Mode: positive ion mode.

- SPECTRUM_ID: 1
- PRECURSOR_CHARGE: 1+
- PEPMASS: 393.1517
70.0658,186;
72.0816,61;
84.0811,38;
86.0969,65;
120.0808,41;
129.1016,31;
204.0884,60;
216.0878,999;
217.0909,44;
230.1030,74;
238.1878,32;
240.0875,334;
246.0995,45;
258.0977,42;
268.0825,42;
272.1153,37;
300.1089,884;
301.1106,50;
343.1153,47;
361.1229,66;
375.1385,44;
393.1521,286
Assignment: [M+H]+ of C16H20N6O6; best candidate, uncertain: COC(=O)NC(C(=O)OC)C(O)Cc1c(C)nc2n(C)c3nc[nH]c3c(=O)n12. Class: Carboxylic acids and derivatives. RT = 147 s.
Peaks: 70.0658 C4H8N+ | 72.0816 C4H10N+ | 86.0969 C5H12N+ | 120.0808 C8H10N+ | 204.0884 C9H10N5O+ | 246.0995 C11H12N5O2+ | 258.0977 C11H16NO6+ | 300.1089 C14H14N5O3+ (loss of C2H7NO3) | 343.1153 C15H15N6O4+ (loss of CH6O2) | 393.1521 C16H21N6O6+ precursor
Structure candidates for C16H20N6O6 [M+H]+, most likely first: 0.65 COC(=O)NC(C(=O)OC)C(O)Cc1c(C)nc2n(C)c3nc[nH]c3c(=O)n12 | 0.03 COC(=O)NC(CC(O)c1c(C)nc2n(C)c3nc[nH]c3c(=O)n12)C(=O)OC (in silico) | 0.32 other

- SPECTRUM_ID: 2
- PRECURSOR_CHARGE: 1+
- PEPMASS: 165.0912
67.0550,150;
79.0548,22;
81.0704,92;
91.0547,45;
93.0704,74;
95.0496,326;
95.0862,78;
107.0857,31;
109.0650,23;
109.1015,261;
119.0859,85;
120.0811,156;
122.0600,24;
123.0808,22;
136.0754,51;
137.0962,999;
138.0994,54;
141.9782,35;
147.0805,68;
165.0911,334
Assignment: Precursor loses CO to 137.0962. Tentative formulas, best first: C10H13O2+ 0.91. Under C10H13O2+: fragments: 147.0805 C10H11O+, 137.0962 C9H13O+, 119.0859 C9H11+, 109.1015 C8H13+, 95.0862 C7H11+, 95.0496 C6H7O+, 93.0704 C7H9+, 91.0547 C7H7+, 81.0704 C6H9+, 67.0550 C5H7+. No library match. RT = 151 s

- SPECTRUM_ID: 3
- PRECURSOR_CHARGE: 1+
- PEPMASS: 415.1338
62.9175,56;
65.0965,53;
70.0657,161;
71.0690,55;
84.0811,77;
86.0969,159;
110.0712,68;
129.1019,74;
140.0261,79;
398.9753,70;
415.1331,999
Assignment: [M+Na]+ of C16H20N6O6; best candidate, uncertain: COC(=O)NC(C(=O)OC)C(O)Cc1c(C)nc2n(C)c3nc[nH]c3c(=O)n12. Class: Carboxylic acids and derivatives. This ion alone may not settle the call. RT = 147 s.
Peaks: 70.0657 C4H8N+ | 84.0811 C5H10N+ | 86.0969 C5H12N+ | 110.0712 C5H8N3+ | 129.1019 C6H13N2O+ | 415.1331 C16H20N6NaO6+ precursor

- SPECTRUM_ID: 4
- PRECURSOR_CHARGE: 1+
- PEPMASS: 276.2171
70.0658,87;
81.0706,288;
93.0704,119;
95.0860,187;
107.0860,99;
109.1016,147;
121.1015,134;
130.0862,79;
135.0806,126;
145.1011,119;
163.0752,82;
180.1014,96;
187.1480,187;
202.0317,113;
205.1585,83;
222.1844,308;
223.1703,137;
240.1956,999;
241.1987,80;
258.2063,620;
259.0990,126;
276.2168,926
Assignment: Likely formula C14H29NO4 ([M+H]+, ion C14H30NO4+). RT = 150 s.
Peaks: 70.0658 C4H8N+ | 81.0706 C6H9+ | 93.0704 C7H9+ | 95.0860 C7H11+ | 107.0860 C8H11+ | 109.1016 C8H13+ | 121.1015 C9H13+ | 130.0862 C6H12NO2+ | 135.0806 C9H11O+ | 145.1011 C11H13+ | 187.1480 C14H19+ (loss of H11NO4) | 205.1585 C14H21O+ (loss of H9NO3) | 223.1703 C14H23O2+ (loss of 2 H2O + NH3) | 240.1956 C14H26NO2+ (loss of 2 H2O) | 258.2063 C14H28NO3+ (loss of H2O) | 276.2168 C14H30NO4+ precursor

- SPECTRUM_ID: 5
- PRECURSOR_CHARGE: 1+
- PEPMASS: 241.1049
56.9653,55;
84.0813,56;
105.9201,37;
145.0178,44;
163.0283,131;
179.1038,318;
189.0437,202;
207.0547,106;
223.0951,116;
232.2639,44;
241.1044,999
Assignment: Precursor loses H2O to 223.0951. By mass alone: 84.0813 C5H10N+. Possible markers: 84.0813 (lysine or pipecolate immonium). No formula scored well. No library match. RT = 151 s

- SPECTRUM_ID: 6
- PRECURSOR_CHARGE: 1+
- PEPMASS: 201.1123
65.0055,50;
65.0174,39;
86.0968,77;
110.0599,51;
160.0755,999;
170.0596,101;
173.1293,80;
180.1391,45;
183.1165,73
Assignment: Tentative composition C10H17O4+. This ion alone may not settle the call. Much of the strong signal is not assigned to this ion. RT = 148 s

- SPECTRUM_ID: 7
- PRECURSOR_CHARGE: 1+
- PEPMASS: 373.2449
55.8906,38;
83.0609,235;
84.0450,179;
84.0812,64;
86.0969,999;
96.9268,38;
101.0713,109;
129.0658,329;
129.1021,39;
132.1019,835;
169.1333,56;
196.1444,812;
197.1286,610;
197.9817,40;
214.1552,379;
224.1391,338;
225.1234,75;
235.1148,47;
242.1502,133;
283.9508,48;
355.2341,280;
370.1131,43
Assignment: [M+H]+ of C17H32N4O5; a weak lead is Gln-Leu-Ile, CCC(C)C(NC(=O)C(CC(C)C)NC(=O)C(N)CCC(N)=O)C(=O)O or something close to it. RT = 152 s.
Peaks: 83.0609 C4H7N2+ | 84.0450 C4H6NO+ | 84.0812 C5H10N+ | 86.0969 C5H12N+ | 101.0713 C4H9N2O+ | 129.0658 C5H9N2O2+ | 132.1019 C6H14NO2+ | 169.1333 C9H17N2O+ | 196.1444 C10H18N3O+ | 197.1286 C10H17N2O2+ | 214.1552 C10H20N3O2+ | 224.1391 C11H18N3O2+ | 225.1234 C11H17N2O3+ | 242.1502 C11H20N3O3+ | 355.2341 C17H31N4O4+ (loss of H2O)
Structure candidates for C17H32N4O5 [M+H]+, most likely first: 0.13 Gln-Ile-Leu, CCC(C)C(NC(=O)C(N)CCC(N)=O)C(=O)NC(CC(C)C)C(=O)O | 0.12 Gln-Leu-Leu, CC(C)CC(NC(=O)C(CC(C)C)NC(=O)C(N)CCC(N)=O)C(=O)O | 0.08 Gln-Leu-Ile, CCC(C)C(NC(=O)C(CC(C)C)NC(=O)C(N)CCC(N)=O)C(=O)O | 0.06 Gln-Ile-Ile, CCC(C)C(NC(=O)C(NC(=O)C(N)CCC(N)=O)C(C)CC)C(=O)O | 0.61 other

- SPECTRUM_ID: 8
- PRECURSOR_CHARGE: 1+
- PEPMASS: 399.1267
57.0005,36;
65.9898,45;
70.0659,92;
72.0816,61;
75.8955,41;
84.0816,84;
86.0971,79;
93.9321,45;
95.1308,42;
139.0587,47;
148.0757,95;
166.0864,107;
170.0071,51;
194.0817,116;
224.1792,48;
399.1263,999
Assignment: [M+Na]+ of C17H20N4O6, probably Riboflavin, Cc1cc2nc3c(=O)[nH]c(=O)nc-3n(CC(O)C(O)C(O)CO)c2cc1C. This scan alone may not settle the call. RT = 149 s.
Peaks: 70.0659 C4H8N+ | 72.0816 C4H10N+ | 84.0816 C5H10N+ | 86.0971 C5H12N+ | 148.0757 C9H10NO+ | 166.0864 C9H12NO2+ | 194.0817 C10H12NO3+ | 399.1263 C17H20N4NaO6+ precursor
Structure candidates for C17H20N4O6 [M+Na]+, most likely first: 0.77 Riboflavin, Cc1cc2nc3c(=O)[nH]c(=O)nc-3n(CC(O)C(O)C(O)CO)c2cc1C | 0.23 other

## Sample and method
Organism or sample type: Rattus norvegicus
Mass spectrometer: Q Exactive
Run details: latitude and longitude as deposited: 42.06 N, 87.67 W; time: time point 2; extract: methanol-water methanol-water (1:1); material: feces; treatment: control diet; strain: Sprague Dawley; method: C18 reverse phase, positive mode, Q Exactive
Study: ONR Primary - Stool and Plasma
Repository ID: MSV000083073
